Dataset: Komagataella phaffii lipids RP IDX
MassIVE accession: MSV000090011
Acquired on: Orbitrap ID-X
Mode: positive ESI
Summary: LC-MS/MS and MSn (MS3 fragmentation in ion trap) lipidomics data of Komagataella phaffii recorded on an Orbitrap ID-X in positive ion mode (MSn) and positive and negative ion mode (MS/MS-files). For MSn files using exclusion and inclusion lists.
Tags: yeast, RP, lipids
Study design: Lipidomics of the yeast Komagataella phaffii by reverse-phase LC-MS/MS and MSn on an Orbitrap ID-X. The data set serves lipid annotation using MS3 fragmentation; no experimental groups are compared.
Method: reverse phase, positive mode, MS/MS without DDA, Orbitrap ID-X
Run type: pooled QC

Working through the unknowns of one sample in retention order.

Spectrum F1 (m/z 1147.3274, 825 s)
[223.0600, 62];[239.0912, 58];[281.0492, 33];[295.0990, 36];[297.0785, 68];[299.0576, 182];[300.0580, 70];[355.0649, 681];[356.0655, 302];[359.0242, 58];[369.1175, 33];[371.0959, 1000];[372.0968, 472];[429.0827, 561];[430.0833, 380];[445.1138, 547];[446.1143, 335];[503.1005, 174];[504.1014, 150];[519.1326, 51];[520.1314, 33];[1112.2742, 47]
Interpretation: Reads as siloxane background ion. (p = 0.95)

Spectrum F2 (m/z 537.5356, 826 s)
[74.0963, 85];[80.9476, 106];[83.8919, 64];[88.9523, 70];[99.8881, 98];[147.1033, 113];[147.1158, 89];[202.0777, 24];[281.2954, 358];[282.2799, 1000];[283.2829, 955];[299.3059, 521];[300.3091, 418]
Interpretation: Composition C34H69N2O2+; not identified further.

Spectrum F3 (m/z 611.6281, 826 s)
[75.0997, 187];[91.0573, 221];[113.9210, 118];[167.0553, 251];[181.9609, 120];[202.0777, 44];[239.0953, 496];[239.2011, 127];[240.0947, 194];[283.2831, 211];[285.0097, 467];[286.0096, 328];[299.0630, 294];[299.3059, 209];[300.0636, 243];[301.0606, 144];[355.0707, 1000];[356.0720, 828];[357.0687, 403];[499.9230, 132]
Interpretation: Reads as siloxane background ion. (p = 0.95)

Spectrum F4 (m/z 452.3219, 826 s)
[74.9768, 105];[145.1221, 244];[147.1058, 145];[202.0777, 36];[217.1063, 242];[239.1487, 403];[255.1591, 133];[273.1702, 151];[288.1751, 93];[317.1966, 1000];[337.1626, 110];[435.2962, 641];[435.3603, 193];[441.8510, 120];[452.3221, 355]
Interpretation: Tentative composition C22H46NO8+. Much of the strong signal is not assigned to this ion.

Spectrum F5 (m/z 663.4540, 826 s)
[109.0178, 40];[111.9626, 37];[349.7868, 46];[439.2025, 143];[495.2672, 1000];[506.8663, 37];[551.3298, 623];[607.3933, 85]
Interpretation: Likely Tris(2,4-di-tert-butylphenyl)phosphate, CC(C)(C)c1ccc(OP(=O)(Oc2ccc(C(C)(C)C)cc2C(C)(C)C)Oc2ccc(C(C)(C)C)cc2C(C)(C)C)c(C(C)(C)C)c1 (C42H63O4P, [M+H]+).

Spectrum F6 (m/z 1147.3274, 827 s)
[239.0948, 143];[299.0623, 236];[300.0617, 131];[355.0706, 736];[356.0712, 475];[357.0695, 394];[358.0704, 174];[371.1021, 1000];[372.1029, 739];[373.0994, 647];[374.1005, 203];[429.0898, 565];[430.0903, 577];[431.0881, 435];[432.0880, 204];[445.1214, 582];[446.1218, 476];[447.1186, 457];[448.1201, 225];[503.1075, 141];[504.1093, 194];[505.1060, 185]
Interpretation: Reads as siloxane background ion. A better scan would help confirm this. (p = 0.93)

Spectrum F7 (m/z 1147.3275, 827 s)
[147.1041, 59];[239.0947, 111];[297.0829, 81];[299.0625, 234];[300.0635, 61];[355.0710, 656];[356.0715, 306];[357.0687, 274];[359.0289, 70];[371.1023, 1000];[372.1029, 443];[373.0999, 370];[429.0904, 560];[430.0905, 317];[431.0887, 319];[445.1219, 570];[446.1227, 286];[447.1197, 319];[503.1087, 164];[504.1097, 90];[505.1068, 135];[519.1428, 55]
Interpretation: Reads as siloxane background ion. (p = 0.95)

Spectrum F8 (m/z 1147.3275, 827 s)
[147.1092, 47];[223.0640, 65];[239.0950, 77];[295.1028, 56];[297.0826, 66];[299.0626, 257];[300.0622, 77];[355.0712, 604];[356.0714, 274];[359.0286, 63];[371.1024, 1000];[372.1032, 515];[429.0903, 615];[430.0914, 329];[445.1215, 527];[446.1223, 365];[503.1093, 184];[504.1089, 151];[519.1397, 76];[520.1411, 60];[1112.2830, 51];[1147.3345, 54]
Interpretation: Reads as siloxane background ion. (p = 0.95)

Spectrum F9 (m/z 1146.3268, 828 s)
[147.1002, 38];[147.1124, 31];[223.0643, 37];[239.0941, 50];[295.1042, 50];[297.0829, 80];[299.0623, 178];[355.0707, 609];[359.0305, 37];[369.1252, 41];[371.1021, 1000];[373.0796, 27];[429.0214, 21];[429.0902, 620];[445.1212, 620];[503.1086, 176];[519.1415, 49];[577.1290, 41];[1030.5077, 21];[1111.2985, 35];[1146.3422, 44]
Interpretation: Reads as siloxane background ion. (p = 0.95)

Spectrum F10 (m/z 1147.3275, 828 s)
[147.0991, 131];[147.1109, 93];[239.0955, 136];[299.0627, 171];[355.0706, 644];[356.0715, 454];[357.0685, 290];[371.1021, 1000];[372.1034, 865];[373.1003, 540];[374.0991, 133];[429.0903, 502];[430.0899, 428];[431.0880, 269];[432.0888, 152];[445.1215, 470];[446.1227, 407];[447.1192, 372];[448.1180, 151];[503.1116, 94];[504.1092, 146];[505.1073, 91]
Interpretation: Reads as siloxane background ion. A better scan would help confirm this. (p = 0.93)

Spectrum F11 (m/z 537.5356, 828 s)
[147.1015, 23];[147.1131, 28];[281.2953, 366] C18H37N2+;[282.2794, 1000] C18H36NO+;[299.3062, 503];[299.3450, 21];[537.5423, 26]
Interpretation: Likely N-[2-(hexadecanoylamino)ethyl]hexadecanamide, CCCCCCCCCCCCCCCC(=O)NCCNC(=O)CCCCCCCCCCCCCCC or a close isomer (C34H68N2O2, [M+H]+). Likely class: Fatty Acyls. (p = 0.72).
Candidates for C34H68N2O2 [M+H]+, with the chance of each: N-[2-(hexadecanoylamino)ethyl]hexadecanamide, CCCCCCCCCCCCCCCC(=O)NCCNC(=O)CCCCCCCCCCCCCCC, p=0.72; 2-hexyl-N-[2-(2-hexyldecanoylamino)ethyl]decanamide, CCCCCCCCC(CCCCCC)C(=O)NCCNC(=O)C(CCCCCC)CCCCCCCC, p=0.04; none of these, p=0.24

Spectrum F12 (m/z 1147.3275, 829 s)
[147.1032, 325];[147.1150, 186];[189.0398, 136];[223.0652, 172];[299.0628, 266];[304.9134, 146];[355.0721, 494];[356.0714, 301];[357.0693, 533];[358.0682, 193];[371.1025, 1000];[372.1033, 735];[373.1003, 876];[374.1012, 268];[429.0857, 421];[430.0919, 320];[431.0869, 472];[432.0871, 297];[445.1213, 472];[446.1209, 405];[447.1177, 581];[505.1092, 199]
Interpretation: Reads as siloxane background ion. A better scan would help confirm this. (p = 0.93)

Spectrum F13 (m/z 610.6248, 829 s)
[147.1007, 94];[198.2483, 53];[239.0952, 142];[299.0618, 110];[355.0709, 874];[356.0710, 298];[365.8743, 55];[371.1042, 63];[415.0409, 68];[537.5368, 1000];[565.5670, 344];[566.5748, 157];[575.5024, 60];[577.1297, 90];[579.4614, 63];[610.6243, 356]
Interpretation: Reads as inorganic or metal-containing ion. A better scan would help confirm this. (p = 0.78)

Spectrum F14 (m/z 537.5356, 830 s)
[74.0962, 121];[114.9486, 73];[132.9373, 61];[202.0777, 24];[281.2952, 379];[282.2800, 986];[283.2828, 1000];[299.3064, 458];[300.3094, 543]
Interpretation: Composition C34H69N2O2+; not identified further. A better scan would help confirm this.

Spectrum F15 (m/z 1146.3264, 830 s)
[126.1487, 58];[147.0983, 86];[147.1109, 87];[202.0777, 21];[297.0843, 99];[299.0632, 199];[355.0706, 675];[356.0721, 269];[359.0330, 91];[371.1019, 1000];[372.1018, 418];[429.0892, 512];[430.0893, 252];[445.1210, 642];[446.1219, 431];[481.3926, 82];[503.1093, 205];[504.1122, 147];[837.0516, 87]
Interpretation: Reads as siloxane background ion. A better scan would help confirm this. (p = 0.93)

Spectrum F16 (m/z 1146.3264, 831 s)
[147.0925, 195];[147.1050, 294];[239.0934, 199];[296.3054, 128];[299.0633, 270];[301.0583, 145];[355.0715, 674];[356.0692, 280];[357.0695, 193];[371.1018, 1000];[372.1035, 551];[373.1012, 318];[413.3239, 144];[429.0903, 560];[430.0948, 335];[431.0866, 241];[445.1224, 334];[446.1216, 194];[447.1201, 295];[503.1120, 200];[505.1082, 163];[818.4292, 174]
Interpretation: Reads as siloxane background ion. A better scan would help confirm this. (p = 0.93)

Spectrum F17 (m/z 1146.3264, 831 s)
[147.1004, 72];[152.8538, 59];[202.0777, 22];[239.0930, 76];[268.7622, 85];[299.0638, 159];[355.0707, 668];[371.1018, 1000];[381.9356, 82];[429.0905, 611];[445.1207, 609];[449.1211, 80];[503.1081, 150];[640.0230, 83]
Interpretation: Reads as siloxane background ion. (p = 0.95)

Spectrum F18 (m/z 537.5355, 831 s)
[281.2953, 346] C18H37N2+;[282.2794, 1000] C18H36NO+;[299.3061, 483] C18H39N2O+;[299.3457, 21];[537.5336, 29] precursor
Interpretation: Likely N-[2-(hexadecanoylamino)ethyl]hexadecanamide, CCCCCCCCCCCCCCCC(=O)NCCNC(=O)CCCCCCCCCCCCCCC or a close isomer (C34H68N2O2, [M+H]+). Likely class: Fatty Acyls. (p = 0.73).
Candidates for C34H68N2O2 [M+H]+, with the chance of each: N-[2-(hexadecanoylamino)ethyl]hexadecanamide, CCCCCCCCCCCCCCCC(=O)NCCNC(=O)CCCCCCCCCCCCCCC, p=0.73; 2-hexyl-N-[2-(2-hexyldecanoylamino)ethyl]decanamide, CCCCCCCCC(CCCCCC)C(=O)NCCNC(=O)C(CCCCCC)CCCCCCCC, p=0.04; none of these, p=0.23

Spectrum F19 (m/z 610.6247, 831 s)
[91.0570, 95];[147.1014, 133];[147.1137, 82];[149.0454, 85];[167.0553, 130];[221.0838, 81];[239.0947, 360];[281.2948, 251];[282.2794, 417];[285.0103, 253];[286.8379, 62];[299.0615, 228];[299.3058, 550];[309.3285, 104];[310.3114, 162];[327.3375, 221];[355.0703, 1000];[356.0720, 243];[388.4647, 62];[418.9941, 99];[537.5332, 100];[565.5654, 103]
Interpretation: Reads as siloxane background ion. (p = 0.95)

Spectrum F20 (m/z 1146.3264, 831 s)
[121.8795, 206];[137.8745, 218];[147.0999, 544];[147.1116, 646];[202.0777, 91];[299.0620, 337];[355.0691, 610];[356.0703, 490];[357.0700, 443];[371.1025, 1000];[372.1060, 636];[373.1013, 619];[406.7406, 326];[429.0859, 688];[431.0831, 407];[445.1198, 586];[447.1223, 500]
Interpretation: Reads as siloxane background ion. A better scan would help confirm this. (p = 0.93)

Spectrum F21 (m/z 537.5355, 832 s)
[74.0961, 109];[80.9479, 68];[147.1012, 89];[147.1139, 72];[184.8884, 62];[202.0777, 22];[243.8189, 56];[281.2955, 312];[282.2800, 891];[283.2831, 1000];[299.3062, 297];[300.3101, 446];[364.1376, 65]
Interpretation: Composition C34H69N2O2+; not identified further. A better scan would help confirm this.

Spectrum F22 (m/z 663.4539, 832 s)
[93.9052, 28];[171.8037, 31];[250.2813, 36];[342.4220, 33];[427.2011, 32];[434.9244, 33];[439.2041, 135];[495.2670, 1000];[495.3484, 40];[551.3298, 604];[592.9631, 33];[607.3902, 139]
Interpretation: Likely Tris(2,4-di-tert-butylphenyl)phosphate, CC(C)(C)c1ccc(OP(=O)(Oc2ccc(C(C)(C)C)cc2C(C)(C)C)Oc2ccc(C(C)(C)C)cc2C(C)(C)C)c(C(C)(C)C)c1 (C42H63O4P, [M+H]+).
